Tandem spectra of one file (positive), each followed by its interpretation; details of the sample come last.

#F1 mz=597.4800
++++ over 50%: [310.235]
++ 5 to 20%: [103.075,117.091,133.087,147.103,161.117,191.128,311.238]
[2M+Na]+ of C16H33NO3; a weak lead is Lauryl diethanolamide, CCCCCCCCCCCC(=O)N(CCO)CCO or something close to it. This ion alone may not settle the call. Estimated probability 0.55. RT 315 s.
Annotated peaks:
- 103.075 C5H11O2+
- 117.091 C6H13O2+
- 147.103 C7H15O3+
- 161.117 C8H17O3+
- 191.128 C9H19O4+

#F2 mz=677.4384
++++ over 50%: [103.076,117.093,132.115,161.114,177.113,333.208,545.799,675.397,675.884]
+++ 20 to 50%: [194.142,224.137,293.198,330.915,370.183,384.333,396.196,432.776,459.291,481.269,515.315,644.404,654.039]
Fragments with one fitting formula: 132.115 C5H14N3O+, 117.093 C6H13O2+. Formula: undetermined. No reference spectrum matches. RT 342 s.

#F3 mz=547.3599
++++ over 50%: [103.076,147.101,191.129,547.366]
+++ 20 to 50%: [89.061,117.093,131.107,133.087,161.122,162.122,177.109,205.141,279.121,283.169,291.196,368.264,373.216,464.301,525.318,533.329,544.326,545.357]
Fragments with one fitting formula: 162.122 C6H16N3O2+, 89.061 C4H9O2+. Commonly read as 89.061 (polyethylene glycol unit), though other structures fit. Formula: undetermined. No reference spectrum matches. RT 334 s.

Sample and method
Species: Homo sapiens
Instrument: maXis
Method: C18 reverse phase, ESI positive, maXis
Extract: ethanol-water 1:1
Clinical group: healthy
Material: facial skin swab
Data set: Shiseido skin samples
